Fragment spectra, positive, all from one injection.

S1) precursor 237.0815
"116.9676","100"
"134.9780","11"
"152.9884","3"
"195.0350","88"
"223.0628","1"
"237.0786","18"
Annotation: Reads as calcium adduct ion (CaC8H21O3S+). Confidence 0.93. tR 59.1 min.

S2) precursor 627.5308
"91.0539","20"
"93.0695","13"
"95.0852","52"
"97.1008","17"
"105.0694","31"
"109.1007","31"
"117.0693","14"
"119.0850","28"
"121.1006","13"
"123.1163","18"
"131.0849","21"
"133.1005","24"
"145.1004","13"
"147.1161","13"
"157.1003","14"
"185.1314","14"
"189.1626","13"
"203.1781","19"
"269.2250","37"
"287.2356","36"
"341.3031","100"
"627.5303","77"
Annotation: Tentative composition C41H71O4+. tR 59.1 min.
Assigned peaks: 627.5303 C41H71O4+ precursor; 341.3031 C21H41O3+; 287.2356 C20H31O+; 269.2250 C20H29+; 203.1781 C15H23+; 189.1626 C14H21+; 185.1314 C14H17+; 157.1003 C12H13+; 147.1161 C11H15+; 145.1004 C11H13+; 133.1005 C10H13+; 131.0849 C10H11+; 123.1163 C9H15+; 121.1006 C9H13+; 119.0850 C9H11+; 117.0693 C9H9+; 109.1007 C8H13+; 105.0694 C8H9+; 97.1008 C7H13+; 95.0852 C7H11+; 93.0695 C7H9+; 91.0539 C7H7+

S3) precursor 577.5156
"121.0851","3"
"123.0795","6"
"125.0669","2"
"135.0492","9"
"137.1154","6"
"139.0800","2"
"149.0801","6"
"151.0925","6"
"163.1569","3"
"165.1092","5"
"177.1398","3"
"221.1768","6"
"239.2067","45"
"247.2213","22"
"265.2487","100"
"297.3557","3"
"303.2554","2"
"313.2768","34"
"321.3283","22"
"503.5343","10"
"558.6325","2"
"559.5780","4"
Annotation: Composition C37H69O4+; not identified further. A better scan would help confirm this. tR 58.5 min.

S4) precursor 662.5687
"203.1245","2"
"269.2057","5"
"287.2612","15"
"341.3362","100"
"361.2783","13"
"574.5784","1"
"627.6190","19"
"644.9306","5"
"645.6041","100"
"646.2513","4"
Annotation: Tentative composition C41H76NO5+. A better scan would help confirm this. Much of the strong signal is not assigned to this ion. tR 58.8 min.

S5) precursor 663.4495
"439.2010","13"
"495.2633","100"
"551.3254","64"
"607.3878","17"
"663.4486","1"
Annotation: [M+H]+ of C42H63O4P, probably Tris(2,4-di-tert-butylphenyl)phosphate, CC(C)(C)c1ccc(OP(=O)(Oc2ccc(C(C)(C)C)cc2C(C)(C)C)Oc2ccc(C(C)(C)C)cc2C(C)(C)C)c(C(C)(C)C)c1. Confidence 0.80. tR 58.7 min.
Assigned peaks: 663.4486 C42H64O4P+ precursor; 607.3878 C38H56O4P+ (C4H8 lost); 551.3254 C34H48O4P+; 495.2633 C30H40O4P+; 439.2010 C26H32O4P+
Ranked candidates for C42H63O4P [M+H]+: Tris(2,4-di-tert-butylphenyl)phosphate, CC(C)(C)c1ccc(OP(=O)(Oc2ccc(C(C)(C)C)cc2C(C)(C)C)Oc2ccc(C(C)(C)C)cc2C(C)(C)C)c(C(C)(C)C)c1, p=0.80; tris(3,5-ditert-butylphenyl) phosphate, CC(C)(C)c1cc(OP(=O)(Oc2cc(C(C)(C)C)cc(C(C)(C)C)c2)Oc2cc(C(C)(C)C)cc(C(C)(C)C)c2)cc(C(C)(C)C)c1, p=0.04; none of these, p=0.16

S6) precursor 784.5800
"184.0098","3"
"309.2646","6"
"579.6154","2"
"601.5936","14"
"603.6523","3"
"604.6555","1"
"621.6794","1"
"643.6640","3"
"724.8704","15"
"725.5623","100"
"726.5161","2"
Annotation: Tentative composition C44H83NO8P+. A better scan would help confirm this. Much of the strong signal is not assigned to this ion. tR 58.2 min.

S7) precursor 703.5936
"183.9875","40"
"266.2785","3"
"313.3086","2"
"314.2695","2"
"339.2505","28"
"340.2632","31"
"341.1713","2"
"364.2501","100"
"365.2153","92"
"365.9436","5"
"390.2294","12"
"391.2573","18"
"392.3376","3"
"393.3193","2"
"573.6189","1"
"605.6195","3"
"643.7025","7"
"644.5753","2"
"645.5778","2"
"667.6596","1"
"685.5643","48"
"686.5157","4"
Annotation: Tentative composition C43H79N2O5+. This ion alone may not settle the call. Confidence 0.63. tR 58.9 min.
Assigned peaks: 685.5643 C43H75NO5+•; 391.2573 C22H35N2O4+; 364.2501 C24H32N2O+•; 340.2632 C23H34NO+; 339.2505 C20H35O4+

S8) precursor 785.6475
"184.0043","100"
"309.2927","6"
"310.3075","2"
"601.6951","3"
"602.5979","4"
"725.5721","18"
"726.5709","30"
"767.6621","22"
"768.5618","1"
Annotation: Tentative composition C45H90N2O6P+. A better scan would help confirm this. tR 58.1 min.

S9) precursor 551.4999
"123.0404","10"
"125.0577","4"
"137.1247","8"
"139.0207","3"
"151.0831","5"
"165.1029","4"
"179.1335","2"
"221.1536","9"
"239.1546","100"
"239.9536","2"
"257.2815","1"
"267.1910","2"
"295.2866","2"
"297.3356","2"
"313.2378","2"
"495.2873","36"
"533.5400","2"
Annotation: Composition C35H67O4+; not identified further. A better scan would help confirm this. tR 58.2 min.

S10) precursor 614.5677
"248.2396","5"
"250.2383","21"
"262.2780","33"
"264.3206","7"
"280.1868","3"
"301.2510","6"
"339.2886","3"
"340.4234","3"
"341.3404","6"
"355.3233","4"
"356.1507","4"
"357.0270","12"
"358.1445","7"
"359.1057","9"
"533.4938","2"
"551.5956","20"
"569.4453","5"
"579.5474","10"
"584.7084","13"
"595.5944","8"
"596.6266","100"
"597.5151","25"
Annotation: Tentative composition C37H76NO5+. Much of the strong signal is not assigned to this ion. tR 58.4 min.

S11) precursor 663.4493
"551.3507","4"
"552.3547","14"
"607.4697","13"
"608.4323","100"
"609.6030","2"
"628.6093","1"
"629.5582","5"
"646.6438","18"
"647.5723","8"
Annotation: Tentatively Tris(2,4-di-tert-butylphenyl)phosphate, CC(C)(C)c1ccc(OP(=O)(Oc2ccc(C(C)(C)C)cc2C(C)(C)C)Oc2ccc(C(C)(C)C)cc2C(C)(C)C)c(C(C)(C)C)c1 (C42H63O4P, [M+H]+). A better scan would help confirm this. Confidence 0.61. tR 58.2 min.
Assigned peaks: 608.4323 C39H61O3P+•
Ranked candidates for C42H63O4P [M+H]+: Tris(2,4-di-tert-butylphenyl)phosphate, CC(C)(C)c1ccc(OP(=O)(Oc2ccc(C(C)(C)C)cc2C(C)(C)C)Oc2ccc(C(C)(C)C)cc2C(C)(C)C)c(C(C)(C)C)c1, p=0.61; tris(3,5-ditert-butylphenyl) phosphate, CC(C)(C)c1cc(OP(=O)(Oc2cc(C(C)(C)C)cc(C(C)(C)C)c2)Oc2cc(C(C)(C)C)cc(C(C)(C)C)c2)cc(C(C)(C)C)c1, p=0.03; none of these, p=0.36

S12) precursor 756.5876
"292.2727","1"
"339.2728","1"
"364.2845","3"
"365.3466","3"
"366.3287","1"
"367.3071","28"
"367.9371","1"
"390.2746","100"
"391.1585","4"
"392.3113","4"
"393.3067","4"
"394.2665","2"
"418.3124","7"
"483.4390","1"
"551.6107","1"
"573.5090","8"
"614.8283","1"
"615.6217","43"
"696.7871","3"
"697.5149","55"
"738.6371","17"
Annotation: Composition C43H83NO7P+; not identified further. A better scan would help confirm this. Confidence 0.97. tR 58.7 min.
Assigned peaks: 697.5149 C40H74O7P+ (C3H9N lost); 390.2746 C20H41NO4P+

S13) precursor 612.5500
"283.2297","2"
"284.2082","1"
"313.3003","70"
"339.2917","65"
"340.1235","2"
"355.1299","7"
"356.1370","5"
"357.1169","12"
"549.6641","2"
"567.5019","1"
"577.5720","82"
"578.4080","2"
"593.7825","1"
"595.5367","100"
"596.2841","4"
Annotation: Composition C37H74NO5+; not identified further. A better scan would help confirm this. Much of the strong signal is not assigned to this ion. tR 58.5 min.

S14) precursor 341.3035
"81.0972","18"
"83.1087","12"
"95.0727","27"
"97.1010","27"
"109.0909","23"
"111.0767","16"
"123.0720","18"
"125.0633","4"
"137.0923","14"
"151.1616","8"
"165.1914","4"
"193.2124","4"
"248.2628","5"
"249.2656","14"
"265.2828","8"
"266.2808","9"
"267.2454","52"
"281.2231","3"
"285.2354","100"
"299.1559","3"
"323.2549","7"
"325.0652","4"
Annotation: Composition C21H41O3+; not identified further. A better scan would help confirm this. Much of the strong signal is not assigned to this ion. tR 58.9 min.

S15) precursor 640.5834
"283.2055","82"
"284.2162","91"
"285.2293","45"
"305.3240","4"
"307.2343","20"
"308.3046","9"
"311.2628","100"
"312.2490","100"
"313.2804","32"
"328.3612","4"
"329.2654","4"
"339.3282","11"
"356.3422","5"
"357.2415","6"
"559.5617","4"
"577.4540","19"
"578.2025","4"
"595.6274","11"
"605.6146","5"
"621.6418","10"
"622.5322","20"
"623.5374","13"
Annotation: Tentative composition C39H78NO5+. tR 58.6 min.

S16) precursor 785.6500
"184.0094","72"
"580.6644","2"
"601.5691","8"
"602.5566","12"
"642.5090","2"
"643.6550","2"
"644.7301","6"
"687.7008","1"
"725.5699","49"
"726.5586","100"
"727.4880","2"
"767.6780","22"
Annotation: Tentative composition C45H90N2O6P+. A better scan would help confirm this. Much of the strong signal is not assigned to this ion. tR 59.2 min.

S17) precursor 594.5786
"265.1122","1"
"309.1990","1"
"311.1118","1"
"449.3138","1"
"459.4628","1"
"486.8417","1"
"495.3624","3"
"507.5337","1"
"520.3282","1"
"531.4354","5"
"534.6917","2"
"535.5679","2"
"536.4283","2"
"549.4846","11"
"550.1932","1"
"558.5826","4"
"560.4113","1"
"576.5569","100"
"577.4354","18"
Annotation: Tentative composition C38H76NO3+. A better scan would help confirm this. Much of the strong signal is not assigned to this ion. tR 59.2 min.

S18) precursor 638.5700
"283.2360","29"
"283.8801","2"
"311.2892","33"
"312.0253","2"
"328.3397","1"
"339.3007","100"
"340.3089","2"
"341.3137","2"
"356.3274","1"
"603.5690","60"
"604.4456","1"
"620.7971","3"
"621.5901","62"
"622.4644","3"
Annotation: Composition C39H76NO5+; not identified further. A better scan would help confirm this. Much of the strong signal is not assigned to this ion. tR 58.8 min.

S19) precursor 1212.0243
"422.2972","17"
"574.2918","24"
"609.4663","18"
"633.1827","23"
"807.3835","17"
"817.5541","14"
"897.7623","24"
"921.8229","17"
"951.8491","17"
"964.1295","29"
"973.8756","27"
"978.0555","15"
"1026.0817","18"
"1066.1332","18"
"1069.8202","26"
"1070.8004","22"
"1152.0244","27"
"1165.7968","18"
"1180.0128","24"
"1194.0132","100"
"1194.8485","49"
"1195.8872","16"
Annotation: Tentative composition C74H140NaO10+. This ion alone may not settle the call. tR 58.7 min.

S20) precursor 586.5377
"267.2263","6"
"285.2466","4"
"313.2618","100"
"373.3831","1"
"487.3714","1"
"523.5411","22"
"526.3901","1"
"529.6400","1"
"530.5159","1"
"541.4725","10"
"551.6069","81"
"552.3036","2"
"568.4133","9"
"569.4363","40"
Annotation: Tentative composition C35H72NO5+. tR 58.2 min.

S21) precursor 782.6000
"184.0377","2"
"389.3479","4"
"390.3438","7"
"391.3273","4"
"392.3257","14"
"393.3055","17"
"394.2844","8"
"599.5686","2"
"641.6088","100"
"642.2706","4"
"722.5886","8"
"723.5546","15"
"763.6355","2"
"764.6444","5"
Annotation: Tentative composition C45H85NO7P+. Class: Glycerophospholipids. A better scan would help confirm this. Confidence 0.73. tR 58.8 min.
Assigned peaks: 723.5546 C42H78NO6P+•; 641.6088 C43H79NO2+•; 392.3257 C21H47NO3P+

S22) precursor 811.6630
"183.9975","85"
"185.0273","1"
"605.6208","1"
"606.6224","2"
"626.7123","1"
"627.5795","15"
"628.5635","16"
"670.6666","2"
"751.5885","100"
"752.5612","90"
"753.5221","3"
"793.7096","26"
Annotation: Tentative composition C47H92N2O6P+. A better scan would help confirm this. Much of the strong signal is not assigned to this ion. tR 58.9 min.

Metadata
Organism: Mus musculus
Instrument: LTQ Orbitrap Velos
Time: 4 days
Material: lung
Treatment: mock infection (PBS)
Method: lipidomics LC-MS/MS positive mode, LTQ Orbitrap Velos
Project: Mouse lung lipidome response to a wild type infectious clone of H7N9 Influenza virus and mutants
